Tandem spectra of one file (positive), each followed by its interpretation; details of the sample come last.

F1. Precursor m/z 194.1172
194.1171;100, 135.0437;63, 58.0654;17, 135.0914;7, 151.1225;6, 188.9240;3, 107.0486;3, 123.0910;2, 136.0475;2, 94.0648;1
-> Tentatively (4-carboxyphenyl)methyl-trimethylazanium, C[N+](C)(C)Cc1ccc(C(=O)O)cc1 (C11H16NO2, [M]+). tR 0.4 min.
Chance of each structure for C11H16NO2 [M]+: 0.56 (4-carboxyphenyl)methyl-trimethylazanium, C[N+](C)(C)Cc1ccc(C(=O)O)cc1 | 0.06 (3-carboxyphenyl)methyl-trimethylazanium, C[N+](C)(C)Cc1cccc(C(=O)O)c1 | 0.38 something else
Fragment ions: 58.0654: C3H8N+ (loss of C8H8O2) | 107.0486: C7H7O+ (loss of C4H9NO) | 135.0437: C8H7O2+ (loss of C3H9N) | 194.1171: C11H16NO2+ (precursor)

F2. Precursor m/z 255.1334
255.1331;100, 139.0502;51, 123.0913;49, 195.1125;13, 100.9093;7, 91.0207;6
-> Likely formula C12H18N2O4 ([M+H]+, ion C12H19N2O4+). tR 0.4 min.
Fragment ions: 123.0913: C7H11N2+ (loss of C5H8O4) | 139.0502: C6H7N2O2+ (loss of C6H12O2) | 195.1125: C10H15N2O2+ (loss of C2H4O2) | 255.1331: C12H19N2O4+ (precursor)

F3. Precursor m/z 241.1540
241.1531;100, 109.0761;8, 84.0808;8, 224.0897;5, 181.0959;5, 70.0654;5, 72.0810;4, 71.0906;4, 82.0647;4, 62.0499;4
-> Likely formula C12H20N2O3 ([M+H]+, ion C12H21N2O3+). tR 0.4 min.
Fragment ions: 70.0654: C4H8N+ (loss of C8H13NO3) | 72.0810: C4H10N+ (loss of C8H11NO3) | 82.0647: C5H8N+ (loss of C7H13NO3) | 84.0808: C5H10N+ (loss of C7H11NO3) | 109.0761: C6H9N2+ (loss of C6H12O3) | 181.0959: C9H13N2O2+ (loss of C3H8O) | 241.1531: C12H21N2O3+ (precursor)

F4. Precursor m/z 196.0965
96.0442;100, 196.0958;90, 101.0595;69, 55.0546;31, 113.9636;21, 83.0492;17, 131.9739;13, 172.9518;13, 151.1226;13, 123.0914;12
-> Ion formula C10H14NO3+; adduct and structure open. A better scan would help confirm this. tR 0.4 min.
Chance of each structure for C10H13NO3 [M+H]+: 0.10 5-(4-oxo-1-pyridinyl)pentanoic acid, O=C(O)CCCCn1ccc(=O)cc1 | 0.90 something else
Fragment ions: 55.0546: C4H7+ (loss of C6H7NO3) | 83.0492: C5H7O+ (loss of C5H7NO2) | 96.0442: C5H6NO+ (loss of C5H8O2) | 101.0595: C5H9O2+ (loss of C5H5NO) | 196.0958: C10H14NO3+ (precursor)

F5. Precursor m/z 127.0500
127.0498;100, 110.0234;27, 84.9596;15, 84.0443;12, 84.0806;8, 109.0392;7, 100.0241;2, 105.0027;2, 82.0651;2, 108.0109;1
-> Tentatively Thymine, Cc1cnc(O)nc1O or a related isomer (C5H6N2O2, [M+H]+). tR 0.5 min.
Chance of each structure for C5H6N2O2 [M+H]+: 0.49 Thymine, Cc1cnc(O)nc1O | 0.51 something else
Fragment ions: 84.0443: C4H6NO+ (loss of HNCO) | 109.0392: C5H5N2O+ (loss of H2O) | 110.0234: C5H4NO2+ (loss of NH3) | 127.0498: C5H7N2O2+ (precursor)

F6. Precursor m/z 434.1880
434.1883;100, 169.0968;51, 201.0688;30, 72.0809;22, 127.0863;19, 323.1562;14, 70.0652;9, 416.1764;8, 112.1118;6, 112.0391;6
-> Likely formula C17H31N5O4S2 ([M+H]+, ion C17H32N5O4S2+). Class: Carboxylic acids and derivatives. tR 0.4 min.
Fragment ions: 70.0652: C4H8N+ | 72.0809: C4H10N+ | 112.0391: C5H6NO2+ | 112.1118: C7H14N+ | 127.0863: C6H11N2O+ | 169.0968: C8H13N2O2+ | 323.1562: C12H27N4O2S2+ (loss of C5H5NO2) | 416.1764: C17H30N5O3S2+ (loss of H2O) | 434.1883: C17H32N5O4S2+ (precursor)

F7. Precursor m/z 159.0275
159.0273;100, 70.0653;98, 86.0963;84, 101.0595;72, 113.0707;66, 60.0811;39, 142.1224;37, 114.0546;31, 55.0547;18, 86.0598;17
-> Best ion formula, uncertain: C5H4N4NaO+. Possibly formed in the source. Some main peaks are unassigned, so the spectrum may be mixed. tR 0.3 min.

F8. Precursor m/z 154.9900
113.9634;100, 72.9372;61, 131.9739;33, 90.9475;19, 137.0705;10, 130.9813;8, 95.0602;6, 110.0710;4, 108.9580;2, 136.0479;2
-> Reads as inorganic or metal-containing ion. tR 0.4 min.

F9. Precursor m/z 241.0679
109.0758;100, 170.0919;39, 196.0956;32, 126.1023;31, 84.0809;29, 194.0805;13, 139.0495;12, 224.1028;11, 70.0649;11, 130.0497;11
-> Fragments with one fitting formula: 170.0919 C7H12N3O2+, 139.0495 C6H7N2O2+, 130.0497 C5H8NO3+, 109.0758 C6H9N2+, 70.0649 C4H8N+. tR 0.3 min.

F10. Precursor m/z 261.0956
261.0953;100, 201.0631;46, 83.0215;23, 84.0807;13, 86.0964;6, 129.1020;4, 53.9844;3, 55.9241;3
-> Fragments with one fitting formula: 129.1020 C6H13N2O+, 86.0964 C5H12N+, 84.0807 C5H10N+. tR 0.5 min.

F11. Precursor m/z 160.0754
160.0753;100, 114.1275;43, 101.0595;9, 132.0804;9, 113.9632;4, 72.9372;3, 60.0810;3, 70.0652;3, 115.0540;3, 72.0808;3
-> Best ion formula, uncertain: C10H10NO+. tR 0.5 min.

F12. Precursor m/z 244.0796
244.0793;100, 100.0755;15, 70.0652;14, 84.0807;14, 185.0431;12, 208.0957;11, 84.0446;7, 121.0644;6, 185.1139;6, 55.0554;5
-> Best ion formula, uncertain: C8H15NNaO6+. A better scan would help confirm this. tR 0.5 min.
Chance of each structure for C8H15NO6 [M+Na]+: 0.15 N-acetylglucosamine, CC(=O)NC1C(O)OC(CO)C(O)C1O | 0.08 N-Acetyl-D-Mannosamine, CC(=O)NC(C=O)C(O)C(O)C(O)CO | 0.77 something else
Fragment ions: 70.0652: C4H8N+ (loss of C4H7NaO6) | 84.0446: C4H6NO+ (loss of C4H9NaO5) | 84.0807: C5H10N+ (loss of C3H5NaO6) | 100.0755: C5H10NO+ (loss of C3H5NaO5) | 121.0644: C8H9O+ (loss of H6NNaO5) | 185.0431: C8H9O5+ (loss of H6NNaO) | 244.0793: C8H15NNaO6+ (precursor)

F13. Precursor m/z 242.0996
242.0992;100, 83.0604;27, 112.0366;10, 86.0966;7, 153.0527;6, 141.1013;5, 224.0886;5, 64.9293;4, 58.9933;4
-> Ion formula C9H17NNaO5+; adduct and structure open. tR 0.5 min.

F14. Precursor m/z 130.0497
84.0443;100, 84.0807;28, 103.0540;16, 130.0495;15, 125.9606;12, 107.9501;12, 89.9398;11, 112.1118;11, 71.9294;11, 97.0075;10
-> Tentatively Pyroglutamic acid, O=C1CCC(C(=O)O)N1 (C5H7NO3, [M+H]+). tR 0.5 min.

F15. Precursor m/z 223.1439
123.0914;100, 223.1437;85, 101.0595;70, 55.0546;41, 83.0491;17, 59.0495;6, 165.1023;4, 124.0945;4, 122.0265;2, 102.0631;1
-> Best ion formula, uncertain: C12H19N2O2+. tR 0.5 min.
Fragment ions: 55.0546: C4H7+ (loss of C8H12N2O2) | 59.0495: C3H7O+ (loss of C9H12N2O) | 83.0491: C5H7O+ (loss of C7H12N2O) | 101.0595: C5H9O2+ (loss of C7H10N2) | 123.0914: C7H11N2+ (loss of C5H8O2) | 165.1023: C9H13N2O+ (loss of C3H6O) | 223.1437: C12H19N2O2+ (precursor)

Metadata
Sample origin: Rattus norvegicus
Acquired on: Q Exactive
Setting: site NY
Method: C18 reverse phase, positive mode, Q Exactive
Material: cecum
Extract: 50% MeOH
Title: CMI - SEED - Cecum Metabolomics
Tags: rat, cecum, SEED, CMI
MassIVE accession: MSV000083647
